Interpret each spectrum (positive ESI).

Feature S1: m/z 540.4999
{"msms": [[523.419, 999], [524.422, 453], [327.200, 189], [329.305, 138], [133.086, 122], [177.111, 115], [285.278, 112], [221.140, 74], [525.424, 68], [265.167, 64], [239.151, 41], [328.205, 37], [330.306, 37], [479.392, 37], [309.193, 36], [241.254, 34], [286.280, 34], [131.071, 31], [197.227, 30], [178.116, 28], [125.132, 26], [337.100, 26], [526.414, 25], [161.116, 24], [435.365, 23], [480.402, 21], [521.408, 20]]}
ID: Tentative composition C33H66NO4+. Much of the strong signal is not assigned to this ion. tR 7.3 min.

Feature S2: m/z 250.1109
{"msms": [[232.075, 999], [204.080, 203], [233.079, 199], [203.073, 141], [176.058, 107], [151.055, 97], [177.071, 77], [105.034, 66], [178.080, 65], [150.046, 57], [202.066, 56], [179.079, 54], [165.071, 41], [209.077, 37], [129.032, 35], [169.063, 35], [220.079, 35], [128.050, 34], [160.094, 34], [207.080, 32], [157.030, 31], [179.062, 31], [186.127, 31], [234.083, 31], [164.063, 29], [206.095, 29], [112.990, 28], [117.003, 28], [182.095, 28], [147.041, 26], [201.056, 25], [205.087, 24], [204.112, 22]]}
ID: Likely calcium adduct ion: CaC12H20NO2+. Estimated probability 0.71. tR 7.3 min.

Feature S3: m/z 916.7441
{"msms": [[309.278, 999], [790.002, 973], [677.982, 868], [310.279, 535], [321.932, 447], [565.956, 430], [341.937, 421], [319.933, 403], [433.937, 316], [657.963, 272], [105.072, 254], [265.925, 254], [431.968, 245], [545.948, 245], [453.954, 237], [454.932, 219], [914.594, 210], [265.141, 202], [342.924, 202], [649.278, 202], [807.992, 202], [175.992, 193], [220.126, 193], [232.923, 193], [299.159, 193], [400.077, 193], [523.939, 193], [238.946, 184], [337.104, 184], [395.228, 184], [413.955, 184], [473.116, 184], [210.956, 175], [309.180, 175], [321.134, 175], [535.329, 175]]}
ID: Tentative composition C59H98NO6+. tR 7.6 min.

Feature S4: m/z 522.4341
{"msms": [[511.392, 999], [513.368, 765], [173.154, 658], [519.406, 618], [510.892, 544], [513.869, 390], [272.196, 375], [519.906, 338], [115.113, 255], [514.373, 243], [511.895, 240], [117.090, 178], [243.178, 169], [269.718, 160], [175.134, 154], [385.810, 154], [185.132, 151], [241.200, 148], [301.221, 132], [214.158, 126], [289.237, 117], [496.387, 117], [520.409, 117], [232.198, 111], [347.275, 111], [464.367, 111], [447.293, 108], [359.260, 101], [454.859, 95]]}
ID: Tentative composition C28H60NO7+. This scan alone may not settle the call. tR 8.3 min.

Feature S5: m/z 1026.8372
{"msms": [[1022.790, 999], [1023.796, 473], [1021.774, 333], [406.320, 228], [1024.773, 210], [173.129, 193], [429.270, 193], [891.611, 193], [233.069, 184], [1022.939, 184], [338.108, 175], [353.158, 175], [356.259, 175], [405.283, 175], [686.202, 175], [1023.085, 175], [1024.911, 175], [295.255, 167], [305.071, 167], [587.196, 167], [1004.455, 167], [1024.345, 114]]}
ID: Tentative composition C67H112NO6+. This scan alone may not settle the call. tR 8.3 min.

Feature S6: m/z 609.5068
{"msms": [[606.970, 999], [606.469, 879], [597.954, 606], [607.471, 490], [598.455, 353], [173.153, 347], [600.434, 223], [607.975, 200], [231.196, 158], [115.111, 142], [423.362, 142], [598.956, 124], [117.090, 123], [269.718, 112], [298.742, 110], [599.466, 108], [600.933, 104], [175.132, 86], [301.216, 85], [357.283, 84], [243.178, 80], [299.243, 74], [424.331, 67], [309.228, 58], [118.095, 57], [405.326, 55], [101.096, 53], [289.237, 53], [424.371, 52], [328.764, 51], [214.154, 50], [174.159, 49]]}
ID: Tentative composition C32H69N2O8+. Another ion of the same compound would help confirm this. tR 8.9 min.

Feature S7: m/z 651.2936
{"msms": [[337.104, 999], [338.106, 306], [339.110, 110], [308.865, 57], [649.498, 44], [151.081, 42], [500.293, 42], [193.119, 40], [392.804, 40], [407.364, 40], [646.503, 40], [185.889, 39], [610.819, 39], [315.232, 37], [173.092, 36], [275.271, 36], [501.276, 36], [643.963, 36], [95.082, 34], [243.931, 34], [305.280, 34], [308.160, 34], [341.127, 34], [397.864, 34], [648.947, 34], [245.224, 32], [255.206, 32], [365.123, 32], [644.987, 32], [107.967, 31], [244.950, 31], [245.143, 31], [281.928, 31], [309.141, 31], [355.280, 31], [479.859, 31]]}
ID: Tentative composition C38H44NaO8+. Another ion of the same compound would help confirm this. Estimated probability 0.62. tR 9.0 min.

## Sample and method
Species: Homo sapiens
MS platform: maXis
Run details: material: skin swab
Data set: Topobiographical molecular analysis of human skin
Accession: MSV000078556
